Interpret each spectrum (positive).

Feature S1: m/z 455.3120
over 25%: 217.082 [C8H13N2O5+], 200.055 [C8H10NO5+], 171.076 [C7H11N2O3+] | 5 to 25%: 199.071 [C8H11N2O4+], 139.050 [C6H7N2O2+], 113.023 [C5H5O3+], 153.066 [C7H9N2O2+], 121.040 [C6H5N2O+], 154.049 [C7H8NO3+], 95.085 [C7H11+], 455.314 [C24H43N2O6+ (precursor)], 57.070 [C4H9+], 81.070 [C6H9+] | up to 5%: 111.055 [C5H7N2O+], 71.086, 109.101, 83.086, 170.045, 185.056, 123.117, 155.010, 308.257, 69.070, 107.086, 97.101, 325.284, 85.101, 93.070, 88.040
ID: Best ion formula, uncertain: C24H43N2O6+. It comes off at 7.3 min.

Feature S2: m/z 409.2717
over 25%: 169.026 [C4H10O5P+], 113.000 [CH6O4P+] | 5 to 25%: 97.101 [C7H13+], 83.086 [C6H11+], 69.070 [C5H9+], 57.070 [C4H9+], 57.034 [C3H5O+], 71.086 [C5H11+], 95.086 [C7H11+], 81.070 [C6H9+], 109.101 [C8H13+], 111.117 [C8H15+] | up to 5%: 55.055 [C4H7+], 85.101, 67.055, 123.117, 133.101
ID: C20H42O6P+; most likely C20H41O6P as [M+H]+. No structure assigned. It comes off at 7.3 min.
Structure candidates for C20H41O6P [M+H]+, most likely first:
  CCCCCCCCCCCCCCCC1OCC(COP(=O)(O)OC)O1 (in silico), p=19%
  other, p=81%

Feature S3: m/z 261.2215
over 25%: 261.221 [C18H29O+ (precursor)], 243.211 [C18H27+ (loss of H2O)], 93.070 [C7H9+], 107.086 [C8H11+], 121.101, 81.070 [C6H9+], 135.117 [C10H15+], 95.086 [C7H11+], 79.054 [C6H7+], 131.086 [C10H11+] | 5 to 25%: 145.101 [C11H13+], 173.133 [C13H17+ (loss of C5H12O)], 67.055 [C5H7+], 149.132 [C11H17+], 161.133 [C12H17+], 133.101 [C10H13+], 119.086 [C9H11+], 147.117 [C11H15+], 163.148 [C12H19+ (loss of C6H10O)], 159.117 [C12H15+], 109.101 [C8H13+], 105.070 [C8H9+], 91.054 [C7H7+], 187.148 [C14H19+ (loss of C4H10O)], 69.070 [C5H9+], 177.164 [C13H21+ (loss of C5H8O)], 175.148 [C13H19+ (loss of C5H10O)], 123.117 [C9H15+], 117.070 [C9H9+], 217.195 [C16H25+ (loss of C2H4O)], 97.065 [C6H9O+], 201.164 [C15H21+ (loss of C3H8O)], 57.070 [C4H9+], 83.086 [C6H11+] | up to 5%: 215.179 [C16H23+ (loss of C2H6O)], 85.065 [C5H9O+]
ID: Tentatively the lipid FA 18:3 (C18H30O2, [M+H-H2O]+). It comes off at 7.3 min.

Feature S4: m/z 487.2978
over 25%: 375.172 [C21H28O4P+], 319.110 [C17H20O4P+], 263.047 [C13H12O4P+], 57.070 [C4H9+] | 5 to 25%: 431.235 [C25H36O4P+ (loss of C4H8)]
ID: Tentatively CC(C)(C)c1cc2c(c(C(C)(C)C)c1)OP(=O)(O)Oc1c(cc(C(C)(C)C)cc1C(C)(C)C)C2 (C29H43O4P, [M+H]+). Likely class: Organic phosphoric acids and derivatives. It comes off at 7.3 min.
Structure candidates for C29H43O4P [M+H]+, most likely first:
  CC(C)(C)c1cc2c(c(C(C)(C)C)c1)OP(=O)(O)Oc1c(cc(C(C)(C)C)cc1C(C)(C)C)C2, p=54%
  CC(C)(C)c1ccc2c(C(C)(C)C)c1Cc1c(C(C)(C)C)ccc(c1C(C)(C)C)OP(=O)(O)O2, p=4%
  COP1(=O)Oc2c(cc(C(C)(C)C)cc2C(C)(C)C)-c2cc(C(C)(C)C)cc(C(C)(C)C)c2O1, p=4%
  CC(C)(C)c1cc2c(c(C(C)(C)C)c1)Cc1c(cc(C(C)(C)C)cc1C(C)(C)C)OP(=O)(O)O2, p=4%
  other, p=34%

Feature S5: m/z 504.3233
over 25%: 375.172 [C21H28O4P+], 319.109 [C17H20O4P+], 431.234 [C25H36O4P+ (loss of C4H11N)] | 5 to 25%: 57.070 [C4H9+], 487.297 [C29H44O4P+ (loss of NH3)], 263.048, 81.070 [C6H9+], 121.101, 472.388, 95.086 [C7H11+] | up to 5%: 463.319, 109.101 [C8H13+], 137.000 [C3H6O4P+], 134.104, 395.232, 154.189, 107.085, 53.899
ID: Tentatively CC(C)(C)c1cc2c(c(C(C)(C)C)c1)OP(=O)(O)Oc1c(cc(C(C)(C)C)cc1C(C)(C)C)C2 (C29H43O4P, [M+NH4]+). It comes off at 7.3 min.
Structure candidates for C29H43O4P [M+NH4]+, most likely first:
  CC(C)(C)c1cc2c(c(C(C)(C)C)c1)OP(=O)(O)Oc1c(cc(C(C)(C)C)cc1C(C)(C)C)C2, p=61%
  other, p=39%

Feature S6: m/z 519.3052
over 25%: 176.992 [C3H7NaO5P+], 519.306 [C24H49NaO8P+ (precursor)], 251.029 [C6H13NaO7P+], 195.003 [C3H9NaO6P+] | 5 to 25%: 427.258 [C21H41NaO5P+ (loss of C3H8O3)], 445.269 [C21H43NaO6P+ (loss of C3H6O2)] | up to 5%: 365.303, 158.982, 115.037
ID: Tentatively the lipid LPG O-18:1 (C24H49O8P, [M+Na]+). It comes off at 7.4 min.

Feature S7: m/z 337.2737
over 25%: 337.274 [C21H37O3+ (precursor)], 95.086 [C7H11+], 81.070 [C6H9+], 109.101 [C8H13+], 67.055 [C5H7+], 69.070 [C5H9+], 83.086 [C6H11+] | 5 to 25%: 93.070 [C7H9+], 305.247 [C20H33O2+ (loss of CH4O)], 97.101 [C7H13+], 121.101, 123.117 [C9H15+], 107.086 [C8H11+], 57.034 [C3H5O+], 55.055 [C4H7+], 135.117 [C10H15+], 119.086 [C9H11+], 263.237 [C18H31O+ (loss of C3H6O2)], 149.133 [C11H17+], 133.101 [C10H13+], 137.133 [C10H17+], 79.054 [C6H7+], 161.133 [C12H17+], 245.227 [C18H29+ (loss of C3H8O3)], 105.070 [C8H9+], 147.117 [C11H15+], 175.148 [C13H19+], 91.054 [C7H7+], 163.148 [C12H19+], 57.070 [C4H9+], 71.086 [C5H11+], 111.117 [C8H15+], 189.164 [C14H21+], 97.065 [C6H9O+] | up to 5%: 99.080 [C6H11O+], 111.080 [C7H11O+]
ID: Tentatively the lipid MG 18:2 (C21H38O4, [M+H-H2O]+). It comes off at 7.4 min.

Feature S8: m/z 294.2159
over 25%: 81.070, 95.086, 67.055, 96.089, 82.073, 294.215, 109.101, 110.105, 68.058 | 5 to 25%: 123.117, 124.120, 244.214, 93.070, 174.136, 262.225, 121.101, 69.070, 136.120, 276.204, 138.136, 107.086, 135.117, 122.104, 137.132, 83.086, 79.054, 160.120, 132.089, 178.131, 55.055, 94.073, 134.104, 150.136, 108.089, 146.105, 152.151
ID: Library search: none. No confident formula. Precursor loses H2O to 276.204. By mass alone: 137.132 C10H17+, 135.117 C10H15+, 123.117 C9H15+, 109.101 C8H13+, 107.086 C8H11+, 95.086 C7H11+, 93.070 C7H9+, 83.086 C6H11+, 81.070 C6H9+, 79.054 C6H7+, 69.070 C5H9+, 67.055 C5H7+, 55.055 C4H7+. It comes off at 7.4 min.

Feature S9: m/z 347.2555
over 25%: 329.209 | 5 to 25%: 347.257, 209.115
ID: Composition C20H36NaO3+; not identified further. Another ion of the same compound would help confirm this. It comes off at 7.4 min.

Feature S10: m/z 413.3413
over 25%: 151.075 [C9H11O2+], 189.091 [C12H13O2+], 413.345 [C28H45O2+ (precursor)] | 5 to 25%: 191.106 [C12H15O2+], 203.107 [C13H15O2+], 217.122 [C14H17O2+], 231.138 [C15H19O2+], 130.050, 95.086 [C7H11+], 81.070 [C6H9+], 57.070 [C4H9+], 97.101 [C7H13+], 69.070 [C5H9+], 83.086 [C6H11+], 177.091 [C11H13O2+], 175.076 [C11H11O2+], 71.086 [C5H11+], 109.102 [C8H13+], 205.123 [C13H17O2+], 55.055 [C4H7+], 131.085 [C10H11+], 187.112 [C13H15O+] | up to 5%: 93.070 [C7H9+], 107.085 [C8H11+], 135.080 [C9H11O+], 165.091 [C10H13O2+], 111.117 [C8H15+], 117.070 [C9H9+], 145.101 [C11H13+], 147.077, 85.101, 121.101, 123.117, 129.066, 245.154, 159.117
ID: Best ion formula, uncertain: C28H45O2+. It comes off at 7.4 min.

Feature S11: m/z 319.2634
over 25%: 121.101, 319.262 [C21H35O2+ (precursor)], 93.070 [C7H9+], 107.086 [C8H11+], 81.070 [C6H9+], 95.086 [C7H11+], 135.117 [C10H15+], 79.054 [C6H7+], 163.148 [C12H19+], 67.055 [C5H7+], 149.132 [C11H17+], 109.101 [C8H13+], 69.070 [C5H9+], 177.164 [C13H21+] | 5 to 25%: 119.085 [C9H11+], 105.070 [C8H9+], 133.101 [C10H13+], 147.117 [C11H15+], 161.133 [C12H17+], 287.237 [C20H31O+ (loss of CH4O)], 83.086 [C6H11+], 91.054 [C7H7+], 175.148 [C13H19+], 131.085 [C10H11+], 269.226 [C20H29+ (loss of CH6O2)], 55.055 [C4H7+], 171.116 [C13H15+], 123.117 [C9H15+], 191.179 [C14H23+], 145.101 [C11H13+], 173.133 [C13H17+], 185.132, 189.128 [C13H17O+], 199.149, 163.112 [C11H15O+], 249.185 [C16H25O2+ (loss of C5H10)]
ID: Tentatively the lipid FA 20:3;O methyl ester (C21H36O3, [M+H-H2O]+). It comes off at 7.4 min.

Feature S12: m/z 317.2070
over 25%: 317.207 [C15H29N2O5+ (precursor)] | 5 to 25%: 105.070 [C8H9+], 131.086 [C10H11+], 285.221, 91.054 [C7H7+], 145.101 [C11H13+], 81.070 [C6H9+], 119.086 [C9H11+], 183.117 [C14H15+], 157.101 [C12H13+], 267.211, 95.086 [C7H11+], 67.055 [C5H7+] | up to 5%: 243.211, 201.127 [C14H17O+], 129.070 [C10H9+], 93.070 [C7H9+], 133.101 [C10H13+], 173.132 [C13H17+], 201.164, 159.117 [C12H15+], 117.070 [C9H9+], 62.982, 107.086 [C8H11+], 171.117 [C13H15+], 161.132 [C12H17+], 187.112 [C13H15O+], 175.148 [C13H19+], 149.097 [C10H13O+], 169.101 [C13H13+], 55.055 [C4H7+], 197.133, 141.070 [C11H9+], 121.101, 57.070 [C4H9+], 69.070 [C5H9+]
ID: Best ion formula, uncertain: C15H29N2O5+. The call may need more than this one scan. It comes off at 7.4 min.
Structure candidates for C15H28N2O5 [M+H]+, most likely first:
  9-[[(5S)-5-amino-5-carboxypentyl]amino]-9-oxononanoic acid, NC(CCCCNC(=O)CCCCCCCC(=O)O)C(=O)O, p=14%
  9-[[(1S)-5-amino-1-carboxypentyl]amino]-9-oxononanoic acid, NCCCCC(NC(=O)CCCCCCCC(=O)O)C(=O)O (in silico), p=4%
  other, p=82%

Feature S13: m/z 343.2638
over 25%: 343.264 [C23H35O2+ (precursor)], 62.982, 131.086 [C10H11+], 145.101 [C11H13+], 117.070 [C9H9+] | 5 to 25%: 105.070 [C8H9+], 93.070 [C7H9+], 81.070 [C6H9+], 311.237 [C22H31O+ (loss of CH4O)], 91.054 [C7H7+], 187.147 [C14H19+], 159.117 [C12H15+], 119.086 [C9H11+], 107.085 [C8H11+], 147.117 [C11H15+], 95.086 [C7H11+], 173.133 [C13H17+], 133.101 [C10H13+], 201.164 [C15H21+], 143.085 [C11H11+], 69.070 [C5H9+], 227.179 [C17H23+], 109.101 [C8H13+], 67.055 [C5H7+], 83.086 [C6H11+], 175.147 [C13H19+], 121.101, 223.148, 213.163 [C16H21+], 135.117 [C10H15+], 185.132 [C14H17+], 209.133, 171.117 [C13H15+], 149.133 [C11H17+], 161.131, 169.101 [C13H13+]
ID: Composition C23H35O2+; not identified further. It comes off at 7.4 min.

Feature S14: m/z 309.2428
over 25%: 277.216 [C18H29O2+ (loss of CH4O)], 99.080 [C6H11O+], 71.086 [C5H11+], 81.070 [C6H9+], 95.085 [C7H11+], 93.070 [C7H9+], 67.055 [C5H7+], 107.086 [C8H11+], 121.101, 151.112 [C10H15O+], 109.101 [C8H13+], 135.117 [C10H15+], 79.054 [C6H7+], 69.070 [C5H9+], 147.117 [C11H15+], 83.086 [C6H11+], 133.101 [C10H13+] | 5 to 25%: 125.096 [C8H13O+], 97.101 [C7H13+], 309.245 [C19H33O3+ (precursor)], 105.070 [C8H9+], 57.070 [C4H9+], 111.080 [C7H11O+], 95.049 [C6H7O+], 149.133 [C11H17+], 119.086 [C9H11+], 91.054 [C7H7+], 161.132 [C12H17+], 55.055 [C4H7+], 179.143 [C12H19O+], 165.128 [C11H17O+], 259.206 [C18H27O+ (loss of CH6O2)], 137.096 [C9H13O+], 85.065 [C5H9O+], 85.101 [C6H13+], 113.096 [C7H13O+]
ID: Tentatively the lipid FA 18:3;O methyl ester (C19H32O3, [M+H]+). It comes off at 7.4 min.

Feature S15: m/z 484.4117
over 25%: 72.081 [C4H10N+], 76.076 [C3H10NO+], 175.144 [C8H19N2O2+] | 5 to 25%: 55.055 [C4H7+], 58.066 [C3H8N+], 157.134 [C8H17N2O+], 81.070 [C6H9+], 109.101 [C8H13+] | up to 5%: 310.273, 93.070, 67.055, 149.133, 277.216, 95.086, 119.086, 71.086
ID: Best ion formula, uncertain: C27H54N3O4+. This scan alone may not settle the call. It comes off at 7.4 min.

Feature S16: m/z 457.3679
over 25%: 237.149, 173.133, 107.086, 95.086 | 5 to 25%: 121.101, 191.008, 163.148, 109.101, 69.070, 147.117, 81.070, 121.065, 97.101, 315.232, 191.143, 149.133, 83.086, 123.117, 363.286, 189.126, 229.159, 259.170, 145.101, 134.981, 131.086, 215.143, 135.080, 135.117, 133.101, 175.148, 149.096, 111.044, 119.086, 247.169, 137.061, 105.070
ID: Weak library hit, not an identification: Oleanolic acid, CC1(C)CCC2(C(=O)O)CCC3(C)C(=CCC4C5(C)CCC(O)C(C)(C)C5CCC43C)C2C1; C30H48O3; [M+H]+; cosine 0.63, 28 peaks. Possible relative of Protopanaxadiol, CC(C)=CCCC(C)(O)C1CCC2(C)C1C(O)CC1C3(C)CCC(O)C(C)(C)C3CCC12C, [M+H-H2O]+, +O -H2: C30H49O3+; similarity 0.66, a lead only. Tentative formulas, best first: C30H49O3+, score 0.79. Under C30H49O3+: peaks explained: 315.232 C21H31O2+, 247.169 C16H23O2+, 237.149 C14H21O3+, 229.159 C16H21O+, 215.143 C15H19O+, 191.143 C13H19O+, 189.126 C13H17O+, 175.148 C13H19+, 173.133 C13H17+, 163.148 C12H19+, 149.133 C11H17+, 149.096 C10H13O+, 147.117 C11H15+, 145.101 C11H13+, 137.061 C8H9O2+, 135.117 C10H15+, 135.080 C9H11O+, 133.101 C10H13+, 131.086 C10H11+, 123.117 C9H15+, 121.065 C8H9O+, 119.086 C9H11+, 111.044 C6H7O2+, 109.101 C8H13+, 107.086 C8H11+, 105.070 C8H9+, 97.101 C7H13+, 95.086 C7H11+, 83.086 C6H11+, 81.070 C6H9+, 69.070 C5H9+. It comes off at 7.5 min.

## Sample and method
Source given for the study: environmental samples
Mass spectrometer: Q Exactive
Preparation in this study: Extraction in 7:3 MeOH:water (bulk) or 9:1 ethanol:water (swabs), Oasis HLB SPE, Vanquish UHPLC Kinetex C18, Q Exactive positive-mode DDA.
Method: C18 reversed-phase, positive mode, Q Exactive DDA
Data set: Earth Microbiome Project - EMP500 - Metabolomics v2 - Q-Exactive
